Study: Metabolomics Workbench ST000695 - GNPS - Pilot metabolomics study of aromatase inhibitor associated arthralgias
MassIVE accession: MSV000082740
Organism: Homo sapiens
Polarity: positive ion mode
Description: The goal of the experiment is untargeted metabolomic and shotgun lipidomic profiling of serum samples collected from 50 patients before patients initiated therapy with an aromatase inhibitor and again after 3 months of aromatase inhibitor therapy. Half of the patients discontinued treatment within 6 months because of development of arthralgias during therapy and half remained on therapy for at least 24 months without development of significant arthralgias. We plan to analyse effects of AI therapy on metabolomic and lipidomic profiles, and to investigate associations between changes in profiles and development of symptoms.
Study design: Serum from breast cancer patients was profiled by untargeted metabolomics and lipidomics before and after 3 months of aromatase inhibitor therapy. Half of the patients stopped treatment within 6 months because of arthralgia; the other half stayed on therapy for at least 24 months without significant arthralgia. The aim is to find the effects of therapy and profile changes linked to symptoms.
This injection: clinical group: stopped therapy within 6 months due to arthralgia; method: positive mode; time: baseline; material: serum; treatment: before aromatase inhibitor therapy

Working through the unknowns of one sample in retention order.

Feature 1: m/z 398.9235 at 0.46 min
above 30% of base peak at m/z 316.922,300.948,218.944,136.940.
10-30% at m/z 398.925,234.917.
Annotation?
Reads as inorganic or metal-containing ion. Estimated probability 0.80.

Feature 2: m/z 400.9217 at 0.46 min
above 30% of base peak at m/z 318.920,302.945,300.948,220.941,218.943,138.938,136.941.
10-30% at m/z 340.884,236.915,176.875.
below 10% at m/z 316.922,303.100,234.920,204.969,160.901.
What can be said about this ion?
Reads as inorganic or metal-containing ion. Estimated probability 0.80.

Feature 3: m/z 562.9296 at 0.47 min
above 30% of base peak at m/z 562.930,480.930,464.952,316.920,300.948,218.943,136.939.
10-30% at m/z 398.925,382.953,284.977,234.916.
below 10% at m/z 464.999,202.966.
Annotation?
Reads as inorganic or metal-containing ion. Estimated probability 0.80.

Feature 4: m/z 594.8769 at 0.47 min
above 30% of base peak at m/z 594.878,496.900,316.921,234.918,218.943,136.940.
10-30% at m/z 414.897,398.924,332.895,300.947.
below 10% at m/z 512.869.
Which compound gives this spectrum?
Reads as inorganic or metal-containing ion. Estimated probability 0.80.

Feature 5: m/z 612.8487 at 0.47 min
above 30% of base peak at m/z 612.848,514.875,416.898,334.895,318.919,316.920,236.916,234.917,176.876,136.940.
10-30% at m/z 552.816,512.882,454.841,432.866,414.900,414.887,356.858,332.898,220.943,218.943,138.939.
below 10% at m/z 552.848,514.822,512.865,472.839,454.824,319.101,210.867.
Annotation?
Reads as inorganic or metal-containing ion. Estimated probability 0.80.

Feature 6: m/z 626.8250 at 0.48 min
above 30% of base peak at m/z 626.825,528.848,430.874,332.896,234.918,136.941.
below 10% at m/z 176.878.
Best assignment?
Reads as inorganic or metal-containing ion. Estimated probability 0.80.

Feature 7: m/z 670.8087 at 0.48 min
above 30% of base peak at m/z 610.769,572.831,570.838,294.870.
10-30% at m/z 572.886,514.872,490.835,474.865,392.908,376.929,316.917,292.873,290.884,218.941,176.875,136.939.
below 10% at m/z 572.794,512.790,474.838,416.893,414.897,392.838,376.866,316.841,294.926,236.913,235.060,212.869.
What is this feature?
Reads as inorganic or metal-containing ion. This scan alone may not settle the call. Estimated probability 0.53.

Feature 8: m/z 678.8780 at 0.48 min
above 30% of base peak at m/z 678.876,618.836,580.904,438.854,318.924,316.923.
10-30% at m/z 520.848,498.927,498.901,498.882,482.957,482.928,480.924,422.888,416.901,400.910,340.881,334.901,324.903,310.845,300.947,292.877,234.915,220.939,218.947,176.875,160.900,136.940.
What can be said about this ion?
Reads as inorganic or metal-containing ion. This scan alone may not settle the call. Estimated probability 0.72.

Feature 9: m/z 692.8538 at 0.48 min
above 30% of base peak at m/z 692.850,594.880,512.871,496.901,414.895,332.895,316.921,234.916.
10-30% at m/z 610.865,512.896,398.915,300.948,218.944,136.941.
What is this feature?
Reads as inorganic or metal-containing ion. Estimated probability 0.80.

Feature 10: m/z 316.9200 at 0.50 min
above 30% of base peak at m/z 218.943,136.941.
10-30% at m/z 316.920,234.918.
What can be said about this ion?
Reads as salt cluster ion (C4H9O8PNaK2+). Estimated probability 0.97.

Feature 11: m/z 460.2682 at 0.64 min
above 30% of base peak at m/z 460.269 [C26H38NO6+ (precursor)],415.211 [C24H31O6+ (loss of C2H7N)],119.086 [C9H11+].
10-30% at m/z 135.080 [C9H11O+].
below 10% at m/z 281.138 [C15H21O5+].
Annotation?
Best ion formula, uncertain: C26H38NO6+. Estimated probability 0.59.

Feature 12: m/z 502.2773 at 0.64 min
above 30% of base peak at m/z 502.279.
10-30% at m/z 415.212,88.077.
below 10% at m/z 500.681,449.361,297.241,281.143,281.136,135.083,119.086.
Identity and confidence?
By mass alone: 119.086 C9H11+, 88.077 C4H10NO+.

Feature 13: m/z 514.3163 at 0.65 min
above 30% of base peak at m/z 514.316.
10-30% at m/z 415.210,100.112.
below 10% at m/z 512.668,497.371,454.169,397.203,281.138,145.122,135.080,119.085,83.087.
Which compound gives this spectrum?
By mass alone: 119.085 C9H11+, 100.112 C6H14N+, 83.087 C6H11+. Tentative formulas, best first: C30H44NO6+ 0.33.

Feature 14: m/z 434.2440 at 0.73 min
above 30% of base peak at m/z 417.218 [C26H29N2O3+ (loss of NH3)],119.086 [C9H11+].
10-30% at m/z 434.244 [C26H32N3O3+ (precursor)],136.084,135.081 [C9H11O+],120.089.
below 10% at m/z 283.144 [C17H19N2O2+],282.141,137.087,121.092.
Identity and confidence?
Best ion formula, uncertain: C26H32N3O3+. This scan alone may not settle the call. Estimated probability 0.70.

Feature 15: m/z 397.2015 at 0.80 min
above 30% of base peak at m/z 397.200 [C24H29O5+ (precursor)],119.086 [C9H11+].
below 10% at m/z 379.307,379.296,263.131,199.108,171.120,149.024 [C8H5O3+],135.080 [C9H11O+],133.063.
Annotation?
Composition C24H29O5+; not identified further. This scan alone may not settle the call. Estimated probability 0.92.
Ranked candidates for C24H30O6 [M+H-H2O]+: Dimethyldibenzylidene sorbitol, Cc1ccc(C2OC3COC(c4ccc(C)c(C)c4)OC3C(C(O)CO)O2)cc1C, p=0.17; Cc1ccc(C)c(C2OC3COC(c4cc(C)ccc4C)OC3C(C(O)CO)O2)c1, p=0.06; not listed, p=0.77

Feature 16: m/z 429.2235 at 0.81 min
above 30% of base peak at m/z 429.226 [C25H33O6+ (precursor)],133.101 [C10H13+],119.086 [C9H11+].
10-30% at m/z 369.184,313.114.
below 10% at m/z 384.342,309.165 [C24H21+],280.224,208.955,133.063,115.053 [C9H7+],105.068,83.049 [C5H7O+],59.062.
Annotation?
Best ion formula, uncertain: C25H33O6+. This scan alone may not settle the call. Estimated probability 0.60.

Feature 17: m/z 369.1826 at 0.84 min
above 30% of base peak at m/z 369.182 [C21H25N2O4+ (precursor)],313.120 [C17H17N2O4+ (loss of C4H8)].
10-30% at m/z 257.059,83.050.
below 10% at m/z 175.017.
What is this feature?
Best ion formula, uncertain: C21H25N2O4+. This scan alone may not settle the call. Estimated probability 0.65.

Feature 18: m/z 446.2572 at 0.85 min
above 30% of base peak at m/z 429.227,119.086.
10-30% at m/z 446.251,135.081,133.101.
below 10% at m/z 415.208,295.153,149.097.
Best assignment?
By mass alone: 149.097 C10H13O+, 135.081 C9H11O+, 133.101 C10H13+, 119.086 C9H11+.

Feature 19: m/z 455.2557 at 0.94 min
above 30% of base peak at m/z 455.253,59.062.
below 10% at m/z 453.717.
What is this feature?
By mass alone: 59.062 C2H7N2+. Tentative formulas, best first: C23H39N2O5S+ 0.35; C26H36ClN4O+ 0.11.
